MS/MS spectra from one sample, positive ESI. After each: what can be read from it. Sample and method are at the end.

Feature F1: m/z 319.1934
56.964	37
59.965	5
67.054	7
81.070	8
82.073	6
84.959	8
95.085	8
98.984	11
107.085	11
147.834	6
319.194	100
Small ions: 107.085 C8H11+, 95.085 C7H11+, 81.070 C6H9+, 67.054 C5H7+. Elutes at 265 s.

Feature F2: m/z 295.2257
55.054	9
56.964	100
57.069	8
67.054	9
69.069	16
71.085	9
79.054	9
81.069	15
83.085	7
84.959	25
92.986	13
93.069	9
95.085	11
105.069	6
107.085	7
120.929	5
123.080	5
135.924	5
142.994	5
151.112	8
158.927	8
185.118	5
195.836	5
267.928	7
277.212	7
The ion is C18H31O3+. Some main peaks are unassigned, so the spectrum may be mixed. Elutes at 266 s.

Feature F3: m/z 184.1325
55.054	11	C4H7+
55.934	20
56.964	15
58.028	82	C2H4NO+
68.049	7	C4H6N+
69.069	22	C5H9+
70.065	15	C4H8N+
71.085	12	C5H11+
82.064	9	C5H8N+
96.080	8	C6H10N+ loss of C4H8O2
97.064	10	C6H9O+ loss of C4H9NO
100.111	8	C6H14N+ loss of C4H4O2
101.949	50
107.072	14	C7H9N+•
110.096	30	C7H12N+ loss of C3H6O2
119.959	21
124.039	7
124.075	9	C7H10NO+ loss of C3H8O
128.106	100	C7H14NO+ loss of C3H4O
137.970	7
138.090	17	C8H12NO+ loss of C2H6O
138.126	7	C9H16N+ loss of CH2O2
156.080	7
156.101	8	C8H14NO2+ loss of C2H4
166.084	7
166.121	20	C10H16NO+ loss of H2O
169.931	8
184.132	68	precursor
[M+H]+ of C10H17NO2; probably Methyprylon, CCC1(CC)C(=O)NCC(C)C1=O or a near isomer. Confidence 0.76. Elutes at 267 s.
Chance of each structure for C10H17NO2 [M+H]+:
0.32 Methyprylon, CCC1(CC)C(=O)NCC(C)C1=O
0.68 other

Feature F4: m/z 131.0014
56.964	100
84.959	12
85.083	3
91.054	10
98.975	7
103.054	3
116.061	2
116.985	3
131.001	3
Probably not a sample metabolite as such: calcium adduct ion, CaC3H7O3+. Confidence 0.85. Elutes at 273 s.

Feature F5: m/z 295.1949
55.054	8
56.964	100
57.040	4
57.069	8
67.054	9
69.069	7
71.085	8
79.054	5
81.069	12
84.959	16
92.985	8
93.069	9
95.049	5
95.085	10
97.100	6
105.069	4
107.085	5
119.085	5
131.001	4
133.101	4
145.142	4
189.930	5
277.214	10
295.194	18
Small ions: 95.085 C7H11+, 95.049 C6H7O+, 93.069 C7H9+, 81.069 C6H9+, 79.054 C6H7+, 71.085 C5H11+, 69.069 C5H9+, 67.054 C5H7+, 57.069 C4H9+, 55.054 C4H7+. Elutes at 273 s.

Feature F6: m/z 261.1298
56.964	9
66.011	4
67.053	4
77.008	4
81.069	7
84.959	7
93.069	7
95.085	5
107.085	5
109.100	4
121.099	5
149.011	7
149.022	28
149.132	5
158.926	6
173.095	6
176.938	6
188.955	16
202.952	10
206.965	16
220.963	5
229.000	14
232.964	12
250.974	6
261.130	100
Small ions: 149.132 C11H17+, 109.100 C8H13+, 107.085 C8H11+, 95.085 C7H11+, 93.069 C7H9+, 81.069 C6H9+, 67.053 C5H7+. Elutes at 275 s.

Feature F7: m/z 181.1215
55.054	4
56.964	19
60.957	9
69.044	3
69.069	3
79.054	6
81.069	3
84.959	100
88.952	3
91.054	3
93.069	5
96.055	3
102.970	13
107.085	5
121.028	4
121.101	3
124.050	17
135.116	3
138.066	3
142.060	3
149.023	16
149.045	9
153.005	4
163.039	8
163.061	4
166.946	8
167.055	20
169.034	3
Small ions: 93.069 C7H9+, 79.054 C6H7+. Elutes at 285 s.

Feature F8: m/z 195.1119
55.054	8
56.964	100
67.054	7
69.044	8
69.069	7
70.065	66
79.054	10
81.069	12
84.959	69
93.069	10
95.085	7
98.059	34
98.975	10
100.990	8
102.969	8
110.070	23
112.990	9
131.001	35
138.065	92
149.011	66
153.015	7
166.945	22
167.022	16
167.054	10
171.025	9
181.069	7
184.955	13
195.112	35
Best ion formula, uncertain: C10H15N2O2+. Some main peaks are unassigned, so the spectrum may be mixed. Elutes at 285 s.

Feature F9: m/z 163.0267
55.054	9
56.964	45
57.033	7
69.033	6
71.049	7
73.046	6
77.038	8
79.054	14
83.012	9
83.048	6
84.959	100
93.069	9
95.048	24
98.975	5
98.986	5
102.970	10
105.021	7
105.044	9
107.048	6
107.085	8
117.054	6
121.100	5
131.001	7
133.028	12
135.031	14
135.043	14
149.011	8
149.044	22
Losses from the precursor: CO to 135.031. Small ions: 83.048 C5H7O+, 83.012 C4H3O2+, 71.049 C4H7O+, 69.033 C4H5O+, 57.033 C3H5O+, 55.054 C4H7+. Elutes at 290 s.

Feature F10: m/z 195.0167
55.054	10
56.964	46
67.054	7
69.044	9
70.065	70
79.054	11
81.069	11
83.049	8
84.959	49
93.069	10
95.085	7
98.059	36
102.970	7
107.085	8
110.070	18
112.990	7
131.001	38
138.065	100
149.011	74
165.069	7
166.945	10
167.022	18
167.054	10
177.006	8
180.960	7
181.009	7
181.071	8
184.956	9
Losses from the precursor: CO to 167.022, CH2O2 to 149.011, CH2O2 + H2O to 131.001. Small ions: 69.044 C3H5N2+. Elutes at 293 s.

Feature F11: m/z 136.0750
55.934	3
56.964	19
59.940	5
65.038	6	C5H5+ loss of C3H5NO
67.054	3
71.951	11
79.054	5	C6H7+ loss of C2H3NO
80.049	14	C5H6N+ loss of C3H4O
80.057	6
84.959	24
85.962	20
91.054	100	C7H7+ loss of CH3NO
93.057	8
93.069	3
94.040	3
94.064	6	C6H8N+ loss of C2H2O
94.072	4
95.049	4
102.970	3
103.974	3
108.044	5	C6H6NO+ loss of C2H4
108.080	8	C7H10N+ loss of CO
108.088	4
109.010	10
118.064	8	C8H8N+ loss of H2O
119.034	8
121.992	8
136.075	30	precursor
The ion is C8H10NO+. This scan alone may not settle the call. Confidence 0.96. Elutes at 298 s.

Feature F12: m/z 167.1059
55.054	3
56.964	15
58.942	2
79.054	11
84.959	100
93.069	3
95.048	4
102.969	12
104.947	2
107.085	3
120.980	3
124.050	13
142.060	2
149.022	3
The ion is C10H15O2+. Some main peaks are unassigned, so the spectrum may be mixed. Elutes at 301 s.

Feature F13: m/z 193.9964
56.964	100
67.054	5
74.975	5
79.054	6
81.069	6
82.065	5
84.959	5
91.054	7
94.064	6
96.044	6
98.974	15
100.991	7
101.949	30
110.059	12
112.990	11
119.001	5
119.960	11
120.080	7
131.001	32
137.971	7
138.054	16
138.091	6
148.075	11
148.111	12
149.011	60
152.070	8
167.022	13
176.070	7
Probably not a sample metabolite as such: calcium adduct ion, CaC3H8NO6+. Confidence 0.74. Elutes at 304 s.

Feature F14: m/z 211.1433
55.017	6	C3H3O+
55.054	9	C4H7+
56.964	20
57.070	6	C4H9+
67.054	8	C5H7+
69.069	7	C5H9+
70.065	100	C4H8N+
71.085	5	C5H11+
72.044	7	C3H6NO+
79.053	6	C6H7+
81.033	4	C5H5O+
81.069	11	C6H9+
83.049	5	C5H7O+
83.085	4	C6H11+
84.959	15
86.096	15	C5H12N+
91.054	5	C7H7+
95.085	8	C7H11+
98.059	8	C5H8NO+
105.069	6	C8H9+
109.101	4	C8H13+
114.091	10	C6H12NO+ loss of C5H7NO
127.086	5	C6H11N2O+ loss of C5H8O
138.127	17	C9H16N+ loss of C2H3NO2
154.073	9
169.099	5
183.148	15	C10H19N2O+ loss of CO
211.144	54	precursor
[M+H]+ of C11H18N2O2; probably Cyclo(proline-leucine), CC(C)CC1NC(=O)C2CCCN2C1=O or a near isomer. Class: Carboxylic acids and derivatives. Confidence 0.80. Elutes at 304 s.
Chance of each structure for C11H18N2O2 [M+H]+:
0.37 Cyclo(proline-leucine), CC(C)CC1NC(=O)C2CCCN2C1=O
0.63 other

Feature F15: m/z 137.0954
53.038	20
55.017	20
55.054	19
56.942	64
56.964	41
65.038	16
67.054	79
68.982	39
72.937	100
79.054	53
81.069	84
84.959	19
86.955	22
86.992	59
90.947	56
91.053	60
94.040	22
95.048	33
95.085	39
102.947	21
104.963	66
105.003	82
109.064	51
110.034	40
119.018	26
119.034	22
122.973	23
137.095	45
Best ion formula, uncertain: C9H13O+. Elutes at 307 s.

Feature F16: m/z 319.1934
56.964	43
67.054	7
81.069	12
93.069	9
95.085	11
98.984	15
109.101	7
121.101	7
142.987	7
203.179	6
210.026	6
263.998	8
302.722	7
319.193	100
Small ions: 109.101 C8H13+, 95.085 C7H11+, 93.069 C7H9+, 81.069 C6H9+, 67.054 C5H7+. Elutes at 312 s.

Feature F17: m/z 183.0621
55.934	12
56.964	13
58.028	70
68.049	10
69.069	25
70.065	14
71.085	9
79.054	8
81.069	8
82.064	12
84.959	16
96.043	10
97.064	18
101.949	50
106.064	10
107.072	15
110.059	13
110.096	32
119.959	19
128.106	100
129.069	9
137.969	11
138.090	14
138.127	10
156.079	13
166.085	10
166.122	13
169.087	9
Small ions: 110.059 C6H8NO+, 106.064 C7H8N+, 97.064 C6H9O+, 81.069 C6H9+, 71.085 C5H11+, 69.069 C5H9+, 58.028 C2H4NO+. Elutes at 313 s.

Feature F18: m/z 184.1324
55.054	21	C4H7+
55.934	12
58.028	96	C2H4NO+
68.049	12	C4H6N+
69.033	10	C4H5O+
69.069	22	C5H9+
70.065	9	C4H8N+
71.085	14	C5H11+
79.054	11	C6H7+
82.065	13	C5H8N+
84.044	10	C4H6NO+
84.080	12	C5H10N+
97.064	20	C6H9O+ loss of C4H9NO
101.949	47
107.072	12	C7H9N+•
110.059	11	C6H8NO+ loss of C4H10O
110.096	42	C7H12N+ loss of C3H6O2
119.960	21
124.075	12	C7H10NO+ loss of C3H8O
128.106	100	C7H14NO+ loss of C3H4O
129.070	10
137.970	9
138.090	15	C8H12NO+ loss of C2H6O
138.128	9	C9H16N+ loss of CH2O2
156.102	9
166.122	21	C10H16NO+ loss of H2O
169.088	15
184.132	72	precursor
[M+H]+ of C10H17NO2; probably Methyprylon, CCC1(CC)C(=O)NCC(C)C1=O or a near isomer. Confidence 0.76. Elutes at 314 s.
Chance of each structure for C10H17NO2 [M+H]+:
0.32 Methyprylon, CCC1(CC)C(=O)NCC(C)C1=O
0.68 other

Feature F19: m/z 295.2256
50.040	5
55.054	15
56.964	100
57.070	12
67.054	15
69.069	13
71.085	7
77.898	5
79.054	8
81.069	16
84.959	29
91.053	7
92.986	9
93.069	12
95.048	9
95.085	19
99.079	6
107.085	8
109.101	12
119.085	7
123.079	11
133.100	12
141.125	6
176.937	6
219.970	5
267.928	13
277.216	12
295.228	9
The ion is C18H31O3+. Elutes at 316 s.

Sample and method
Mass spectrometer: Orbitrap Fusion Lumos
Study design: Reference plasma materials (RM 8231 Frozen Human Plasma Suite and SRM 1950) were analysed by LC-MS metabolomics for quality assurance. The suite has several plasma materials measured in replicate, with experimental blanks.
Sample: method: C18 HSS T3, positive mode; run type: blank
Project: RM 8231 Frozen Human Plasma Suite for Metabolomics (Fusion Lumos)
